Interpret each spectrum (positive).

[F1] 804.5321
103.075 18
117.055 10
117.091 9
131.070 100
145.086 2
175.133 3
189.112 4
Small ions: 131.070 C6H11O3+, 117.091 C6H13O2+, 117.055 C5H9O3+, 103.075 C5H11O2+. It comes off at 10.1 min.

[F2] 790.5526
85.065 2
87.044 12 C4H7O2+
103.075 3
115.076 3
117.055 2
117.091 13 C6H13O2+
131.070 91 C6H11O3+
145.086 100 C7H13O3+
175.133 4 C9H19O3+
189.112 7 C9H17O4+
Tentative composition C38H80NO15+. The call may need more than this one scan. It comes off at 10.1 min.

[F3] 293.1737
111.044 7 C6H7O2+
153.055 16 C8H9O3+
181.050 29 C9H9O4+
191.107 22 C12H15O2+
195.101 5 C11H15O3+ loss of C6H10O
209.117 71 C12H17O3+ loss of C5H8O
219.102 11 C13H15O3+ loss of C4H10O
237.112 100 C13H17O4+ loss of C4H8
265.180 6 C16H25O3+ loss of CO
293.174 8 C17H25O4+ (precursor)
Ion C17H25O4+, likely [M+H]+ of C17H24O4; structure open. It comes off at 10.1 min.

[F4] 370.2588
117.053 7
117.063 6
129.139 7
209.117 62 C12H17O3+
220.119 5 C9H18NO5+
237.112 100
269.138 41 C14H21O5+
293.175 23 C17H25O4+ loss of C3H11NO
296.331 16
325.201 46 C18H29O5+ loss of C2H7N
Tentative composition C20H36NO5+. It comes off at 10.1 min.

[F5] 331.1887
95.086 13 C7H11+
107.086 7 C8H11+
109.065 8 C7H9O+
109.101 9 C8H13+
121.101 9 C9H13+
131.086 7 C10H11+
271.169 8 C18H23O2+ loss of H5NaO2
299.164 9
313.180 9
331.189 100 C18H28NaO4+ (precursor)
Tentative composition C18H28NaO4+. This ion alone may not settle the call. It comes off at 10.2 min.

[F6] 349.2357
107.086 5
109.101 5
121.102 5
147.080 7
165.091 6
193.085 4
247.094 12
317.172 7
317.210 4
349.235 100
Precursor loses CH4O to 317.210. Small ions: 165.091 C10H13O2+, 121.102 C9H13+, 109.101 C8H13+, 107.086 C8H11+. It comes off at 10.2 min.

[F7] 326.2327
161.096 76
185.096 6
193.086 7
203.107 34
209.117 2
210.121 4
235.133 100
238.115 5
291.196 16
Ion C18H32NO4+, likely [M+NH4]+ of C18H28O4; structure open. Some main peaks are unassigned, so the spectrum may be mixed. It comes off at 10.2 min.

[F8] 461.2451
107.085 4 C8H11+
123.042 7
133.101 5 C10H13+
137.058 5
251.047 35 C12H12O4P+
293.057 100 C14H14O5P+
307.107 5
349.120 60 C18H22O5P+
405.183 47 C22H30O5P+ loss of C4H8
461.247 97 C26H38O5P+ (precursor)
Ion C26H38O5P+, likely [M+H]+ of C26H37O5P; structure open. It comes off at 10.2 min.

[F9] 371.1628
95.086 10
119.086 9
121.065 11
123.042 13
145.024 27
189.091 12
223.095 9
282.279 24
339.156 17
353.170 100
Small ions: 121.065 C8H9O+, 119.086 C9H11+, 95.086 C7H11+. It comes off at 10.3 min.

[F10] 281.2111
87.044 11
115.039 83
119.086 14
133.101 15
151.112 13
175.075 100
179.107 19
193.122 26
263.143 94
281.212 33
Composition C17H29O3+; not identified further. It comes off at 10.3 min.

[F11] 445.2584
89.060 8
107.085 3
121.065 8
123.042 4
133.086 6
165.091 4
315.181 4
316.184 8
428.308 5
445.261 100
Small ions: 133.086 C6H13O3+, 121.065 C8H9O+, 107.085 C8H11+, 89.060 C4H9O2+. It comes off at 10.5 min.

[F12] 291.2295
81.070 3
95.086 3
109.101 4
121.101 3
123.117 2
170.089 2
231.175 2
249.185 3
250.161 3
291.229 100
Composition C17H32NaO2+; not identified further. This ion alone may not settle the call. It comes off at 10.5 min.

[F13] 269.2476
81.070 30 C6H9+
83.086 29 C6H11+
95.086 56 C7H11+
107.086 34 C8H11+
109.101 100 C8H13+
123.042 54
123.117 68 C9H15+
135.117 32 C10H15+
137.132 40 C10H17+
181.083 32
Ion C17H33O2+, likely [M+H]+ of C17H32O2; structure open. It comes off at 10.6 min.

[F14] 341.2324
115.039 60 C5H7O3+
123.042 30
137.059 40 C8H9O2+
193.122 72 C12H17O2+
197.081 28 C10H13O4+
221.117 43
249.185 28 C16H25O2+ loss of C3H8O3
253.143 56 C14H21O4+ loss of C5H12O
281.211 100 C17H29O3+ loss of C2H4O2
309.208 48
Ion C19H33O5+, likely [M+H]+ of C19H32O5; structure open. It comes off at 10.6 min.

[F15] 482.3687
89.060 11 C4H9O2+
95.085 11 C7H11+
97.065 16 C6H9O+
99.044 9 C5H7O2+
109.101 8 C8H13+
119.086 7 C9H11+
123.042 7
123.081 10 C8H11O+
133.101 8 C10H13+
227.201 100 C14H27O2+
[M+NH4]+ of C24H48O8; a weak lead is CCCCCCCCCCCC(=O)OCCOCCOCCOCCOCCOCCO or something close to it. It comes off at 10.7 min.
Ranked candidates for C24H48O8 [M+NH4]+: CCCCCCCCCCCC(=O)OCCOCCOCCOCCOCCOCCO, p=54% | other, p=46%

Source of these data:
Source given for the study: environmental samples
Acquired on: Q Exactive
Study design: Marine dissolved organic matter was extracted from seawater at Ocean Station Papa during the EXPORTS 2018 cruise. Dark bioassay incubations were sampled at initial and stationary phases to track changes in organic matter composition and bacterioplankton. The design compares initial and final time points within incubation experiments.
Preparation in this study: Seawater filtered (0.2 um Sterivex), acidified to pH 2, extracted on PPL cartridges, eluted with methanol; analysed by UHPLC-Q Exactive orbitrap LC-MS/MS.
Setting: dark incubation experiment
Material: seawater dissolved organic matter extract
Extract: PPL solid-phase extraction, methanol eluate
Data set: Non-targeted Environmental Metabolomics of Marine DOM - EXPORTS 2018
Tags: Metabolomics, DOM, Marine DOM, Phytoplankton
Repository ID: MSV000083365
